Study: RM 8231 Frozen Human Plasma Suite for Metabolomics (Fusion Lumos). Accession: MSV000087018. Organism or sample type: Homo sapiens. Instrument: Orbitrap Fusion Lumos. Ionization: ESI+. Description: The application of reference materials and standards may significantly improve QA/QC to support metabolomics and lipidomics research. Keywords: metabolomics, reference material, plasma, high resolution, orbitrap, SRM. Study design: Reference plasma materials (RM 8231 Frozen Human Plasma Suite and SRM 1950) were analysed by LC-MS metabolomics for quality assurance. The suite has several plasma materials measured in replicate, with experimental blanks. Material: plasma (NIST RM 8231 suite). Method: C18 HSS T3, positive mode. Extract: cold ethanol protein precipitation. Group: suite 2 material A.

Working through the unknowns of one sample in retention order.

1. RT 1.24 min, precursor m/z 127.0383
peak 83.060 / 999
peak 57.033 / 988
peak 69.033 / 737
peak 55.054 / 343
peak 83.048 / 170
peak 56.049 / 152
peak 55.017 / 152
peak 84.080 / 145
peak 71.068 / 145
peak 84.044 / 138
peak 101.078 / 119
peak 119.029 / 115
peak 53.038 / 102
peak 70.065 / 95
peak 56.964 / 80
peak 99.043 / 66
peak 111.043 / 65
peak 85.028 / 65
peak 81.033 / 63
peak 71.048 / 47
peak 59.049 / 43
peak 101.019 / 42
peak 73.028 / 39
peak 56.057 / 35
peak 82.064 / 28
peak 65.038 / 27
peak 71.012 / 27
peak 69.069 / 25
Mass differences fit CO2 to 83.048, C2H2O3 to 53.038. Low-mass fragments fit 111.043 C6H7O2+, 99.043 C5H7O2+, 85.028 C4H5O2+, 83.048 C5H7O+, 81.033 C5H5O+, 69.033 C4H5O+, 57.033 C3H5O+, 55.054 C4H7+, 55.017 C3H3O+, 53.038 C4H5+. No confident formula. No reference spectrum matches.

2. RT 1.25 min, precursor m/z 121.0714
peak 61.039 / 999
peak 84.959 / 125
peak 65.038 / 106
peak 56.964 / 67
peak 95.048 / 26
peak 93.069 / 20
The ion is C2H9N4O2+. A better scan would help confirm this.

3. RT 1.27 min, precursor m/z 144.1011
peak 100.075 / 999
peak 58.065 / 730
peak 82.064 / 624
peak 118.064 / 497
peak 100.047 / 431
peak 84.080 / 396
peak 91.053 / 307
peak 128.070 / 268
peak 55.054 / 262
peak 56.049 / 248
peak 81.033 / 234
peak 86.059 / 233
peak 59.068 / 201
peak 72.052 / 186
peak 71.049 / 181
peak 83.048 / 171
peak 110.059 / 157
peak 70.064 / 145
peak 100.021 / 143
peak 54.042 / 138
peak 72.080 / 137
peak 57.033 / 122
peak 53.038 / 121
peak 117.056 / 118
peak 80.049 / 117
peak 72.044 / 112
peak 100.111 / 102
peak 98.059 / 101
The ion is C7H14NO2+. A better scan would help confirm this.
Peak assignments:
m/z 53.038 C4H5+ (C3H9NO2 lost)
m/z 55.054 C4H7+ (C3H7NO2 lost)
m/z 56.049 C3H6N+ (C4H8O2 lost)
m/z 57.033 C3H5O+ (C4H9NO lost)
m/z 58.065 C3H8N+ (C4H6O2 lost)
m/z 70.064 C4H8N+ (C3H6O2 lost)
m/z 71.049 C4H7O+ (C3H7NO lost)
m/z 72.044 C3H6NO+ (C4H8O lost)
m/z 72.080 C4H10N+ (C3H4O2 lost)
m/z 80.049 C5H6N+ (C2H8O2 lost)
m/z 81.033 C5H5O+ (C2H9NO lost)
m/z 82.064 C5H8N+ (C2H6O2 lost)
m/z 83.048 C5H7O+ (C2H7NO lost)
m/z 84.080 C5H10N+ (C2H4O2 lost)
m/z 86.059 C4H8NO+ (C3H6O lost)
m/z 91.053 C7H7+ (2 H2O + NH3 lost)
m/z 98.059 C5H8NO+ (C2H6O lost)
m/z 100.075 C5H10NO+ (C2H4O lost)
m/z 100.111 C6H14N+ (CO2 lost)
m/z 110.059 C6H8NO+ (CH6O lost)
m/z 128.070 C6H10NO2+ (CH4 lost)

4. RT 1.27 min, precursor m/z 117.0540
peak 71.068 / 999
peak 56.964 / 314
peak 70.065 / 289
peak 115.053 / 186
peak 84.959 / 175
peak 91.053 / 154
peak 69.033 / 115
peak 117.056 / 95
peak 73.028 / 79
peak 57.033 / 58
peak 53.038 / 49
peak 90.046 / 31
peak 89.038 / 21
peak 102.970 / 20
Low-mass fragments fit 73.028 C3H5O2+, 69.033 C4H5O+, 57.033 C3H5O+. No confident formula. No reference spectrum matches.

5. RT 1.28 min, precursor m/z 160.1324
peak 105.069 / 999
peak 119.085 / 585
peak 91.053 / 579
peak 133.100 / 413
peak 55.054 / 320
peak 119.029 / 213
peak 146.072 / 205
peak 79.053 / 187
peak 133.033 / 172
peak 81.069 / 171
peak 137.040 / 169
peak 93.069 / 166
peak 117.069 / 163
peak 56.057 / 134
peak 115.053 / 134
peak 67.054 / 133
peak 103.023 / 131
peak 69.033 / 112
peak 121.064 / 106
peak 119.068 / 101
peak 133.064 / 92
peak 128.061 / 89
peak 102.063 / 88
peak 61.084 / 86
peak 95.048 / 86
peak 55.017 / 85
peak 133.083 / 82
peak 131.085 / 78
Tentative composition C8H18NO2+. Some main peaks are unassigned, so the spectrum may be mixed.

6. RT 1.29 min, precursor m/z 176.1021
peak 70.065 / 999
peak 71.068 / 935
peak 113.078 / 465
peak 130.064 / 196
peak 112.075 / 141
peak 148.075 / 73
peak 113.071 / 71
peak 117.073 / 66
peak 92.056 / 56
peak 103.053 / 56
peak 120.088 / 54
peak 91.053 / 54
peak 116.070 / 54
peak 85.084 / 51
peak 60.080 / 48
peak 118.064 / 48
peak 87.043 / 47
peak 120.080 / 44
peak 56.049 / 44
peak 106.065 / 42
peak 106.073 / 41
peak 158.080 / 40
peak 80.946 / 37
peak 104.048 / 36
The ion is C6H14N3O3+.

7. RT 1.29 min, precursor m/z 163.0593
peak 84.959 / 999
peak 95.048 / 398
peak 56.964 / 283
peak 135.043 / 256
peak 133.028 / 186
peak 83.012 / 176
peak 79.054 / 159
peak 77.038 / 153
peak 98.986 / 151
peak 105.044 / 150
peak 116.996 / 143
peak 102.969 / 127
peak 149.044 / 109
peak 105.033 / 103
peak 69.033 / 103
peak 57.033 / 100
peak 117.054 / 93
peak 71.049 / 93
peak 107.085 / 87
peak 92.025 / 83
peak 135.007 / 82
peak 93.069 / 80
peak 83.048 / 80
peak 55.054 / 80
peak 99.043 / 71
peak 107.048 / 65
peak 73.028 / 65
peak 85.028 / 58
Tentative composition C6H11O5+. Some main peaks are unassigned, so the spectrum may be mixed.

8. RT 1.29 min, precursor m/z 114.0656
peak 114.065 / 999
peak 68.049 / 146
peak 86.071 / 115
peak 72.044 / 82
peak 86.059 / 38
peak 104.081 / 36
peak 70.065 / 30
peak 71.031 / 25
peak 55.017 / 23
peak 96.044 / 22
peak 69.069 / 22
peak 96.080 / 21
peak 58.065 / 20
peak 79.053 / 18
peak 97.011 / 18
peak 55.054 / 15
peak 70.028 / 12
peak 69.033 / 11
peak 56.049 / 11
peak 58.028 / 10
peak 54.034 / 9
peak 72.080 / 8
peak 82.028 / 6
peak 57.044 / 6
C4H8N3O+; most likely C4H7N3O as [M+H]+. No structure assigned.

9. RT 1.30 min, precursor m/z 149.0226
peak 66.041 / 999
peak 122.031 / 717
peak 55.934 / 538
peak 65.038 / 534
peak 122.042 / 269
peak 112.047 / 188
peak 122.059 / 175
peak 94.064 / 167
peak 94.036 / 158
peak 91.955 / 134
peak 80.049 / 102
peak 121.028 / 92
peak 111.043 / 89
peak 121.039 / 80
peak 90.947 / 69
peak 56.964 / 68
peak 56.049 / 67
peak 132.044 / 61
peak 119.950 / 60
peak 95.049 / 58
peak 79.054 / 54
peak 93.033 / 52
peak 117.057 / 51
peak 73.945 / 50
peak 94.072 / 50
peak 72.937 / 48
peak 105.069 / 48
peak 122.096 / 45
Tentative composition C8H5O3+. A better scan would help confirm this. Some main peaks are unassigned, so the spectrum may be mixed.

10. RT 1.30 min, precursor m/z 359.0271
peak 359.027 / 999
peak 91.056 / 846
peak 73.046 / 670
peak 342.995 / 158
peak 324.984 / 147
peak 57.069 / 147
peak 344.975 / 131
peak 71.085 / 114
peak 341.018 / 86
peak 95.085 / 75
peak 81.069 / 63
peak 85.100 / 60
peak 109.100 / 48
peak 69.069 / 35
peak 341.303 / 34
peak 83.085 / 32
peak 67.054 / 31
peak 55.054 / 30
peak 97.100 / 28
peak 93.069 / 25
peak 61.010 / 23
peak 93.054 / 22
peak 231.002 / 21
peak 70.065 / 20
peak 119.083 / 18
Low-mass fragments fit 95.085 C7H11+, 85.100 C6H13+, 81.069 C6H9+, 71.085 C5H11+, 57.069 C4H9+. No confident formula. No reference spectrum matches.

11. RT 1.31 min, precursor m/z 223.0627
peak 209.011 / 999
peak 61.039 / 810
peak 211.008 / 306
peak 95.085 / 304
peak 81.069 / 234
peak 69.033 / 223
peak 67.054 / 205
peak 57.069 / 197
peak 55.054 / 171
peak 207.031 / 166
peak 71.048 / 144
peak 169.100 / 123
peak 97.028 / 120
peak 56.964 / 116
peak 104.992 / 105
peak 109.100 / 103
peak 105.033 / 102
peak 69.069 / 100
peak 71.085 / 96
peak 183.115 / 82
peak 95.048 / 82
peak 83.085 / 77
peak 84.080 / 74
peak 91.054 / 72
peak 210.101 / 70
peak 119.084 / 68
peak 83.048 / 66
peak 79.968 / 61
Low-mass fragments fit 119.084 C9H11+, 95.085 C7H11+, 91.054 C7H7+, 84.080 C5H10N+, 83.085 C6H11+, 83.048 C5H7O+, 81.069 C6H9+, 71.085 C5H11+, 71.048 C4H7O+, 69.069 C5H9+, 69.033 C4H5O+, 67.054 C5H7+, 57.069 C4H9+, 55.054 C4H7+. No confident formula. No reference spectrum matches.

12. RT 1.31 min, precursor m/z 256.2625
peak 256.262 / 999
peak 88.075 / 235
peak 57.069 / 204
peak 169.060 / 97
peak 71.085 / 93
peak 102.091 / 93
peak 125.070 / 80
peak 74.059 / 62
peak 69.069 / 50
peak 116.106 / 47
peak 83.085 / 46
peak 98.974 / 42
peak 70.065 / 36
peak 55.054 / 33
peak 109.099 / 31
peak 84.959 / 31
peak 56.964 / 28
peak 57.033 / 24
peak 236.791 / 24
[M+H]+ of C16H33NO; probably Palmitamide, CCCCCCCCCCCCCCCC(N)=O or a near isomer. Class: Fatty Acyls.
Ranked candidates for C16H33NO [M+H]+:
Palmitamide, CCCCCCCCCCCCCCCC(N)=O (0.43)
not listed (0.57)
Peak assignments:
m/z 55.054 C4H7+
m/z 57.033 C3H5O+
m/z 57.069 C4H9+
m/z 69.069 C5H9+
m/z 70.065 C4H8N+
m/z 71.085 C5H11+
m/z 74.059 C3H8NO+
m/z 83.085 C6H11+
m/z 88.075 C4H10NO+
m/z 102.091 C5H12NO+
m/z 109.099 C8H13+
m/z 116.106 C6H14NO+
m/z 256.262 C16H34NO+ precursor

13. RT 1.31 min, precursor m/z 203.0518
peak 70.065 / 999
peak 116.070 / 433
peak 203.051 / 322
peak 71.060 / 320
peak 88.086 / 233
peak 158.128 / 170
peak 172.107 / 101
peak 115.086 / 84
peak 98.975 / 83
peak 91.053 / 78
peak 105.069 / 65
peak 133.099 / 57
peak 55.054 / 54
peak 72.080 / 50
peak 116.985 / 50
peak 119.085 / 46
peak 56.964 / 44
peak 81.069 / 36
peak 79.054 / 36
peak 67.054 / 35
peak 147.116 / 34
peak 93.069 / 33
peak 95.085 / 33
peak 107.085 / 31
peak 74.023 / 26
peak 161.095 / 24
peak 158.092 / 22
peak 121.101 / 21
Low-mass fragments fit 105.069 C8H9+, 91.053 C7H7+, 71.060 C3H7N2+. No confident formula. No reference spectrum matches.

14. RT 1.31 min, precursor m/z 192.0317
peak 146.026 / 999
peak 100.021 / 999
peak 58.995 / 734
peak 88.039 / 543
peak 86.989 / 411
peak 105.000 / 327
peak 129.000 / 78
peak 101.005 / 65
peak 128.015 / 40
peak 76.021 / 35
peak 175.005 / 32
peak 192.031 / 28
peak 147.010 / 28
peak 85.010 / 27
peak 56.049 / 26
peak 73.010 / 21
[M+H]+ of C6H9NO4S; best candidate, uncertain: 2-methyl-1,3-thiazolidine-2,4-dicarboxylic acid, CC1(C(=O)O)NC(C(=O)O)CS1. Class: Carboxylic acids and derivatives.
Ranked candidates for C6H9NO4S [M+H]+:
2-methyl-1,3-thiazolidine-2,4-dicarboxylic acid, CC1(C(=O)O)NC(C(=O)O)CS1 (0.61)
2-(carboxymethyl)-1,3-thiazolidine-4-carboxylic acid, O=C(O)CC1NC(C(=O)O)CS1 (0.06)
thiomorpholine-3,5-dicarboxylic acid, O=C(O)C1CSCC(C(=O)O)N1 (0.06)
thiomorpholine-2,5-dicarboxylic acid, O=C(O)C1CSC(C(=O)O)CN1 (0.05)
2-methyl-1,3-thiazolidine-2,5-dicarboxylic acid, CC1(C(=O)O)NCC(C(=O)O)S1 (0.04)
not listed (0.18)
Peak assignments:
m/z 58.995 C2H3S+
m/z 86.989 C3H3OS+
m/z 88.039 C3H6NO2+
m/z 100.021 C4H6NS+ (C2H4O4 lost)
m/z 101.005 C4H5OS+ (C2H5NO3 lost)
m/z 105.000 C3H5O2S+ (C3H5NO2 lost)
m/z 128.015 C5H6NOS+ (CH2O2 + H2O lost)
m/z 129.000 C5H5O2S+ (CH5NO2 lost)
m/z 146.026 C5H8NO2S+ (CH2O2 lost)
m/z 192.031 C6H10NO4S+ precursor

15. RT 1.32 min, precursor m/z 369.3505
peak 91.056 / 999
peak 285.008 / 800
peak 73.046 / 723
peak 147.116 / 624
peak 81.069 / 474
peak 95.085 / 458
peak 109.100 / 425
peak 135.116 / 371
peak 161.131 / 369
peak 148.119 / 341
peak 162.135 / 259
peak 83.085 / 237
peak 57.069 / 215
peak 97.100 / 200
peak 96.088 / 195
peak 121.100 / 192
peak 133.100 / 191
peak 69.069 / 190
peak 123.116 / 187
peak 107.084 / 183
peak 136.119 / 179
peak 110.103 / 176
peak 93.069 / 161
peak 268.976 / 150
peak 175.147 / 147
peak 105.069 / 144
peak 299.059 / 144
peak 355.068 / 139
The ion is C27H45+. Class: Steroids and steroid derivatives. A better scan would help confirm this.
Ranked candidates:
Cholestan-3-One, CC(C)CCCC(C)C1CCC2C3CCC4CC(=O)CCC4(C)C3CCC12C as [M+H-H2O]+ (0.16)
5-beta-cholestan-3-beta,6-beta-diol, CC(C)CCCC(C)C1CCC2C3CC(O)C4CC(O)CCC4(C)C3CCC12C as [M+H-2H2O]+ (0.06)
5beta-cholestane-3alpha,7alpha-diol, CC(C)CCCC(C)C1CCC2C3C(O)CC4CC(O)CCC4(C)C3CCC12C as [M+H-2H2O]+ (0.06)
5alpha-Hydroxycholesterol, CC(C)CCCC(C)C1CCC2C3CCC4(O)CC(O)CCC4(C)C3CCC12C as [M+H-2H2O]+ (0.05)
CC(C)CCCC(C)C1CCC2C3CCC4CC(O)CC(O)C4(C)C3CCC12C as [M+H-2H2O]+ (0.05)
not listed (0.62)
Peak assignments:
m/z 57.069 C4H9+
m/z 69.069 C5H9+
m/z 81.069 C6H9+
m/z 83.085 C6H11+
m/z 93.069 C7H9+
m/z 95.085 C7H11+
m/z 97.100 C7H13+
m/z 105.069 C8H9+
m/z 107.084 C8H11+
m/z 109.100 C8H13+
m/z 121.100 C9H13+
m/z 123.116 C9H15+
m/z 133.100 C10H13+
m/z 135.116 C10H15+
m/z 147.116 C11H15+
m/z 161.131 C12H17+
m/z 175.147 C13H19+

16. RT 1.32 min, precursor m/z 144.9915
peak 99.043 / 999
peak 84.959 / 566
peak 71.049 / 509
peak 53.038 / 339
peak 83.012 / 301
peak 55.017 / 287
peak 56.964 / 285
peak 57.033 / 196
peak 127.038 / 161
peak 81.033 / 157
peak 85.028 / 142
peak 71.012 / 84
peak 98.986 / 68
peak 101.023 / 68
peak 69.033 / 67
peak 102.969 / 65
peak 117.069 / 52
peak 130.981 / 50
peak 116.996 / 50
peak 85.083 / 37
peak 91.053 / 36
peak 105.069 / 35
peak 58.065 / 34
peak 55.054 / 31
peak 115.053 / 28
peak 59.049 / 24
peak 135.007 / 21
Low-mass fragments fit 83.012 C4H3O2+, 71.012 C3H3O2+. No confident formula. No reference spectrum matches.

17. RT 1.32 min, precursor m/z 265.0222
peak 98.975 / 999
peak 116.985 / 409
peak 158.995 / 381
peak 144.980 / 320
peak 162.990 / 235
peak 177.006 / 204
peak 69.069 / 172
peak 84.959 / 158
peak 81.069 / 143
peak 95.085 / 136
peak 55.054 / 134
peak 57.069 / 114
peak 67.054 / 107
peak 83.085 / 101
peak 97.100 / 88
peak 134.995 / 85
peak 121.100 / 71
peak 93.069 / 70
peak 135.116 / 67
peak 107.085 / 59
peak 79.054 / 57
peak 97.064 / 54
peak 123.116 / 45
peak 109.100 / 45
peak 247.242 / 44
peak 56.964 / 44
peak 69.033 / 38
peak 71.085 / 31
Reads as calcium adduct ion (CaC7H13O8+). A better scan would help confirm this.

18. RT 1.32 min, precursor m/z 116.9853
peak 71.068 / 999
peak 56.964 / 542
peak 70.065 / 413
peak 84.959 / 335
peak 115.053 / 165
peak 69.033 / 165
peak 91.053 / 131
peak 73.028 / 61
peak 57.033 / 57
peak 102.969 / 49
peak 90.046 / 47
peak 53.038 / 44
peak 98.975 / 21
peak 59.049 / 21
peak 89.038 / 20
Reads as calcium adduct ion (CaC2H5O3+).

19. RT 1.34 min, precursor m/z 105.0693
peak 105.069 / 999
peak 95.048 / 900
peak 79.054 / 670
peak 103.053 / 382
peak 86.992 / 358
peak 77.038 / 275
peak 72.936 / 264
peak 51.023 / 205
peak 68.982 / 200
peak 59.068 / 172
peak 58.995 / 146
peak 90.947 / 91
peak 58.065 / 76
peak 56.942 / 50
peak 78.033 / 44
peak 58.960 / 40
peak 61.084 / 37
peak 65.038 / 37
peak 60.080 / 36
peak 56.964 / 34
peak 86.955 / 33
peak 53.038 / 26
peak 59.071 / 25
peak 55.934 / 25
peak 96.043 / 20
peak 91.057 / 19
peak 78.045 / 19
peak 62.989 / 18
Tentative composition C8H9+.
